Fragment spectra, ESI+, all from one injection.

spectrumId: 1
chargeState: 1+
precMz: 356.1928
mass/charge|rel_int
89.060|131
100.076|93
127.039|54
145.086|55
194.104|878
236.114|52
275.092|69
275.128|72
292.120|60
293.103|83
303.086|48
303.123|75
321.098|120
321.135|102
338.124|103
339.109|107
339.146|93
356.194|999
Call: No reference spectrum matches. No confident formula. Low-mass fragments fit 127.039 C6H7O3+, 100.076 C5H10NO+, 89.060 C4H9O2+. It comes off at 3.5 min.

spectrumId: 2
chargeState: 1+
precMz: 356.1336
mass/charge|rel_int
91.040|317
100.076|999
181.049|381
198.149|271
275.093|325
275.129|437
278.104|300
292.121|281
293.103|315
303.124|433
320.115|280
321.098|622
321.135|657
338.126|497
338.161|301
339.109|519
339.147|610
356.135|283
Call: Tentative composition C16H22NO8+. Estimated probability 0.67. It comes off at 3.5 min.
Annotated peaks: m/z 356.135 C16H22NO8+ precursor | m/z 339.109 C16H19O8+ loss of NH3 | m/z 321.098 C16H17O7+ loss of H2O + NH3 | m/z 293.103 C15H17O6+ loss of CH5NO2 | m/z 275.093 C15H15O5+ loss of CH7NO3 | m/z 181.049 C9H9O4+ | m/z 100.076 C5H10NO+ | m/z 91.040 C3H7O3+

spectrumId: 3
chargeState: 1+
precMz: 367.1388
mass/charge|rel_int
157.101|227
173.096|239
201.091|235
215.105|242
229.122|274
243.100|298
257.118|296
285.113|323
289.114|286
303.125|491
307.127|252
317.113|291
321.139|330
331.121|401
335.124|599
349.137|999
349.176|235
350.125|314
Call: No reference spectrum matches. No confident formula. It comes off at 3.5 min.

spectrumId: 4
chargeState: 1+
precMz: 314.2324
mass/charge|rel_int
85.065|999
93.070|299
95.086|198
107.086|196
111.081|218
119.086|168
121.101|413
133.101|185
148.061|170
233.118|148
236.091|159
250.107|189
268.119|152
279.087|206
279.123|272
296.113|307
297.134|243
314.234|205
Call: C17H32NO4+; most likely C17H28O4 as [M+NH4]+. No structure assigned. Estimated probability 0.84. It comes off at 3.5 min.
Annotated peaks: m/z 314.234 C17H32NO4+ precursor | m/z 121.101 C9H13+ | m/z 119.086 C9H11+ | m/z 111.081 C7H11O+ | m/z 107.086 C8H11+ | m/z 95.086 C7H11+ | m/z 93.070 C7H9+ | m/z 85.065 C5H9O+

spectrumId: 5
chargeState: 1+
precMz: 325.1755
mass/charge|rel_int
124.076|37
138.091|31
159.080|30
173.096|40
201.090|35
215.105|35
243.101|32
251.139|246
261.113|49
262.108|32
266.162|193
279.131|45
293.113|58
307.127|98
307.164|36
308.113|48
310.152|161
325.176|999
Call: Tentative composition C16H25N2O5+. Estimated probability 0.69. It comes off at 3.6 min.
Annotated peaks: m/z 325.176 C16H25N2O5+ precursor | m/z 310.152 C15H22N2O5+• | m/z 266.162 C14H22N2O3+• | m/z 262.108 C14H16NO4+ loss of C2H9NO | m/z 261.113 C15H17O4+ loss of CH8N2O | m/z 251.139 C13H19N2O3+ loss of C3H6O2 | m/z 243.101 C15H15O3+ loss of CH10N2O2 | m/z 201.090 C13H13O2+ | m/z 159.080 C11H11O+ | m/z 138.091 C8H12NO+ | m/z 124.076 C7H10NO+

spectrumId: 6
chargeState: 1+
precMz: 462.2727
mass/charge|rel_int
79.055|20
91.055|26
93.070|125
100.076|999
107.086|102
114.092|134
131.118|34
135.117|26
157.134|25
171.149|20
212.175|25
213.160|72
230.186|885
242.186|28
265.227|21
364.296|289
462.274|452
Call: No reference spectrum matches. No confident formula. Precursor loses H3PO4 to 364.296. Low-mass fragments fit 114.092 C6H12NO+, 107.086 C8H11+, 100.076 C5H10NO+, 93.070 C7H9+. It comes off at 3.6 min.

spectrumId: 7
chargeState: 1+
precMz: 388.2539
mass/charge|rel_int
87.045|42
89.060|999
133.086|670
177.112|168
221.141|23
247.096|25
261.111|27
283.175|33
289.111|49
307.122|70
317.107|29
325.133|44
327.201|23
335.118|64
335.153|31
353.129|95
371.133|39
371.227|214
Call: Likely Octaethylene glycol, OCCOCCOCCOCCOCCOCCOCCOCCO (C16H34O9, [M+NH4]+). Likely class: Organooxygen compounds. Estimated probability 0.88. It comes off at 3.6 min.
Structure candidates for C16H34O9 [M+NH4]+, most likely first: Octaethylene glycol, OCCOCCOCCOCCOCCOCCOCCOCCO: 0.88 | other: 0.12
Annotated peaks: m/z 371.227 C16H35O9+ loss of NH3 | m/z 177.112 C8H17O4+ (*CCOCCOCCOCCO) | m/z 89.060 C4H9O2+ (*CCOCCO) | m/z 87.045 C4H7O2+

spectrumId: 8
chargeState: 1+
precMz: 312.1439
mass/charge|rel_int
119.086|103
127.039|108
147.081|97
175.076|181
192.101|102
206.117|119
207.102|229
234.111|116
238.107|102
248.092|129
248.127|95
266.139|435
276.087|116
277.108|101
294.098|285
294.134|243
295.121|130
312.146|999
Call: C15H22NO6+; most likely C15H21NO6 as [M+H]+. No structure assigned. Estimated probability 0.88. It comes off at 3.6 min.
Structure candidates for C15H21NO6 [M+H]+, most likely first: Domoic acid, CC(=CC=CC(C)C(=O)O)C1CNC(C(=O)O)C1CC(=O)O: 0.21 | other: 0.79
Annotated peaks: m/z 312.146 C15H22NO6+ precursor | m/z 294.134 C15H20NO5+ loss of H2O | m/z 277.108 C15H17O5+ loss of H2O + NH3 | m/z 266.139 C14H20NO4+ loss of CH2O2 | m/z 248.092 C13H14NO4+ loss of C2H8O2 | m/z 207.102 C12H15O3+ | m/z 206.117 C12H16NO2+ | m/z 192.101 C11H14NO2+ | m/z 175.076 C11H11O2+ | m/z 147.081 C10H11O+ | m/z 127.039 C6H7O3+ | m/z 119.086 C9H11+

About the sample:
Source given for the study: environmental samples
Instrument: Q Exactive
Preparation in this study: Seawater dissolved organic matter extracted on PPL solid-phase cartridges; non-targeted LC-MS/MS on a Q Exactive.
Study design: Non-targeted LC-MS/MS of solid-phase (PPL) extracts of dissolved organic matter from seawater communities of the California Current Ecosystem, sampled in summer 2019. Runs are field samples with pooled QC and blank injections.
Extract: PPL solid-phase extraction
Material: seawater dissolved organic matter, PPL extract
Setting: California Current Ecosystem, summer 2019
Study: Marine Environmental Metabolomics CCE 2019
